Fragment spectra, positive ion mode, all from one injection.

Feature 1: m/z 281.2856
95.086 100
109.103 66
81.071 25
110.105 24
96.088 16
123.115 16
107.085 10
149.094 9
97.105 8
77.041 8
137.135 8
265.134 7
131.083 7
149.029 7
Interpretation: Ion C19H37O+, likely [M+H]+ of C19H36O; structure open. A better scan would help confirm this. RT = 591 s

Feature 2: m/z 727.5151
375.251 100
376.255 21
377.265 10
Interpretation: Best ion formula, uncertain: C42H72NaO8+. RT = 588 s

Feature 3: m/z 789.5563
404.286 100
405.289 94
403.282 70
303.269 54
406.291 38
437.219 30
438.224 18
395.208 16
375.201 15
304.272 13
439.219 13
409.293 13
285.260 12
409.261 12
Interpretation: No formula scored well. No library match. RT = 657 s

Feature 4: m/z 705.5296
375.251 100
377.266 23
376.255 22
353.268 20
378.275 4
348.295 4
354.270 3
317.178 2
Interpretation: Best ion formula, uncertain: C42H73O8+. Another ion of the same compound would help confirm this. RT = 587 s

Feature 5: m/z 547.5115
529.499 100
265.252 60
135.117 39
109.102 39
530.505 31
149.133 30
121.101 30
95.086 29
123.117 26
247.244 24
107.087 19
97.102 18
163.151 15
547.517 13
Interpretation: Losses from the precursor: H2O to 529.499. Ion formula C36H67O3+; adduct and structure open. A better scan would help confirm this. RT = 716 s

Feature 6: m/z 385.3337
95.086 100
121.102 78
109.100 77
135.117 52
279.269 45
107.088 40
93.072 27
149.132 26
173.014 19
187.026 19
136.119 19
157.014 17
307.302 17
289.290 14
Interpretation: Fragments with one fitting formula: 135.117 C10H15+, 121.102 C9H13+, 95.086 C7H11+. No formula scored well. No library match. RT = 709 s

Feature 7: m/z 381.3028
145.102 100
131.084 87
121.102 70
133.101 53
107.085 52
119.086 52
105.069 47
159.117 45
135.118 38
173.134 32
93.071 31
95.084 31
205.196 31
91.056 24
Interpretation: Fragments: 145.102 C11H13+, 133.101 C10H13+. A weak lead: MG 20:3, C23H40O4, [M+H]+. RT = 610 s

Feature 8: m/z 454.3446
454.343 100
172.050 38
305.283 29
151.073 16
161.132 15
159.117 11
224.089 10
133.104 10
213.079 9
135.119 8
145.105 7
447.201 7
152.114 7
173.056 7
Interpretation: Fragments with one fitting formula: 161.132 C12H17+, 159.117 C12H15+. No formula scored well. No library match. RT = 738 s

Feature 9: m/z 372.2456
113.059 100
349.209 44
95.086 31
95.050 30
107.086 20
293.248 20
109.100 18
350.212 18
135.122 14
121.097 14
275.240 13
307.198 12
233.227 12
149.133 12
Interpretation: Fragments with one fitting formula: 107.086 C8H11+, 95.086 C7H11+, 95.050 C6H7O+. No formula scored well. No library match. RT = 606 s

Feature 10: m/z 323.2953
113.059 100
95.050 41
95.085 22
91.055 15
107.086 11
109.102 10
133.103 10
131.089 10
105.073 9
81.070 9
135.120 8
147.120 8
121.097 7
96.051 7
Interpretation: Fragment formulas: 113.059 C6H9O2+, 109.102 C8H13+, 107.086 C8H11+, 95.085 C7H11+, 95.050 C6H7O+, 91.055 C7H7+. Ion C21H39O2+, likely [M+H]+ of C21H38O2; structure open. RT = 692 s.
Possible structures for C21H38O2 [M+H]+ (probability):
  pentadecyl (2E,4E)-hexa-2,4-dienoate, CC=CC=CC(=O)OCCCCCCCCCCCCCCC: 18%
  not listed: 82%

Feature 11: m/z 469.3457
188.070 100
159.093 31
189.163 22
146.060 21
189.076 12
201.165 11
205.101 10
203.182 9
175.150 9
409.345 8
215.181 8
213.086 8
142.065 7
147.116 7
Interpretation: Likely the lipid FA 18:1 amide of tryptophan (C29H44N2O3, [M+H]+). A better scan would help confirm this. RT = 674 s

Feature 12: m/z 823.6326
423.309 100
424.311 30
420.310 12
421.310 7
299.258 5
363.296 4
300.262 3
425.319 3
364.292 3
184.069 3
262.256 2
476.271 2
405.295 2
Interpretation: Best ion formula, uncertain: C46H88NaO10+. RT = 760 s

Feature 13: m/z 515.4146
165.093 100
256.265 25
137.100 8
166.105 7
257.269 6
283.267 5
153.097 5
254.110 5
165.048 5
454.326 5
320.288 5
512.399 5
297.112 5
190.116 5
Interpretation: Best ion formula, uncertain: C33H55O4+. A better scan would help confirm this. RT = 751 s

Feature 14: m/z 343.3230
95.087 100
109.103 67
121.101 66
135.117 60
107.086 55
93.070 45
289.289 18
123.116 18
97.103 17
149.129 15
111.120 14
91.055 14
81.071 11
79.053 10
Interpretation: Losses from the precursor: 3 H2O to 289.289. Fragments with one fitting formula: 135.117 C10H15+, 121.101 C9H13+, 107.086 C8H11+. No formula scored well. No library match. RT = 614 s

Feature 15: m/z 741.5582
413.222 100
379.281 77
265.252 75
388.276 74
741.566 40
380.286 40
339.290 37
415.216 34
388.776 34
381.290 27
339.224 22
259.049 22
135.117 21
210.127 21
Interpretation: Fragments with one fitting formula: 135.117 C10H15+. No formula scored well. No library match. RT = 653 s

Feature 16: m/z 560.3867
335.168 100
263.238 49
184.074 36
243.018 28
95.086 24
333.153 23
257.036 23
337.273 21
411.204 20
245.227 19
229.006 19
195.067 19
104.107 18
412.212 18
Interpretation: Fragments with one fitting formula: 104.107 C5H14NO+, 95.086 C7H11+. Commonly read as 104.107 (choline), though other structures fit. No formula scored well. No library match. RT = 584 s

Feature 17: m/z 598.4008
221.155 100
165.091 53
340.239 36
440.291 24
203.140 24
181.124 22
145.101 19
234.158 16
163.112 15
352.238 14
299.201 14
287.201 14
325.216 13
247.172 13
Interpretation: Fragments with one fitting formula: 145.101 C11H13+. No formula scored well. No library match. RT = 752 s

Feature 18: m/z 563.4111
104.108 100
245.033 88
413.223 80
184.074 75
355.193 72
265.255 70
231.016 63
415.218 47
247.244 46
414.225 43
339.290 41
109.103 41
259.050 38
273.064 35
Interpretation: No formula scored well. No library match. RT = 652 s

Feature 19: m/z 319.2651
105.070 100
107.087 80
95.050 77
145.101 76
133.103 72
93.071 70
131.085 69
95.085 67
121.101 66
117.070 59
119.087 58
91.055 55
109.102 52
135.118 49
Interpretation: A weak lead: FA 20:4 methyl ester, C21H34O2, [M+H]+. RT = 617 s

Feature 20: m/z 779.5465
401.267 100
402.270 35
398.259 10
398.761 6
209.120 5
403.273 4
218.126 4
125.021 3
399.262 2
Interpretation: Best ion formula, uncertain: C46H76NaO8+. Another ion of the same compound would help confirm this. RT = 626 s

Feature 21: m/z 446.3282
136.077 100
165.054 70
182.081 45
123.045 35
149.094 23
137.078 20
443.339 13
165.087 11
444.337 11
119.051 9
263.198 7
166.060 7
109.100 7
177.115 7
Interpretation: Ion formula C27H44NO4+; adduct and structure open. A better scan would help confirm this. RT = 598 s

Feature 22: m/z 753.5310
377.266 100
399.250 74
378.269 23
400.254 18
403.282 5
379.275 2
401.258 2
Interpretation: Formula candidates: C41H73N2O10+ 0.25. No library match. RT = 673 s

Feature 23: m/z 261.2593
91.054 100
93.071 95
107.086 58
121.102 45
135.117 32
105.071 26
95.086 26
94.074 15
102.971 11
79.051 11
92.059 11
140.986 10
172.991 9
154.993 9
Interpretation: Ion formula C19H33+; adduct and structure open. A better scan would help confirm this. RT = 644 s

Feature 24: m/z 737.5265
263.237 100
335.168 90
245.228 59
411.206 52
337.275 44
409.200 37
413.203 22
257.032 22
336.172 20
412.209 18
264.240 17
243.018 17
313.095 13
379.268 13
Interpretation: No formula scored well. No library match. RT = 584 s

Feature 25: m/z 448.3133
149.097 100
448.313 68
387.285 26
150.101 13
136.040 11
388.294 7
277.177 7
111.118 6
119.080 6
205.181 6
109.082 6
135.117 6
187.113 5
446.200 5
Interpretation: Fragments with one fitting formula: 149.097 C10H13O+, 135.117 C10H15+. No formula scored well. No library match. RT = 711 s

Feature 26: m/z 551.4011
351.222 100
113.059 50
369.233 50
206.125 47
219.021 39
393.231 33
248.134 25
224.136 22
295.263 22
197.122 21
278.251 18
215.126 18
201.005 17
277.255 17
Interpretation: No formula scored well. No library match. RT = 671 s

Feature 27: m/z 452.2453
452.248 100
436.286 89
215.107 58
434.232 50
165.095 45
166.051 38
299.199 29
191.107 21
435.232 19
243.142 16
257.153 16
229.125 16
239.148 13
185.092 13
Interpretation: Losses from the precursor: H2O to 434.232. No formula scored well. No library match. RT = 596 s

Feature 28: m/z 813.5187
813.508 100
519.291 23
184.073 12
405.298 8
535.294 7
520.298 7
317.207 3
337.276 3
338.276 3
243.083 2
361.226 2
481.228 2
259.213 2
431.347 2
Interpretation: No formula scored well. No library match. RT = 729 s

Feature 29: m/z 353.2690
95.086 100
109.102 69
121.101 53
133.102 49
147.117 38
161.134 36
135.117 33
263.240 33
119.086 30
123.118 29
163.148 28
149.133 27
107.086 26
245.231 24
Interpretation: Best ion formula, uncertain: C21H37O4+. RT = 585 s

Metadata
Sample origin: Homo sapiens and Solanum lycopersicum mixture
Instrument: maXis
This injection: material: mixture of human serum (NIST SRM 1950), human fecal extracts and tomato seedling extract; extract: 70/30 methanol/water, SPE Oasis HLB; serum percent: 0
Study: Gradient benchmark dataset for ordination methods (q-TOF data only)
Tags: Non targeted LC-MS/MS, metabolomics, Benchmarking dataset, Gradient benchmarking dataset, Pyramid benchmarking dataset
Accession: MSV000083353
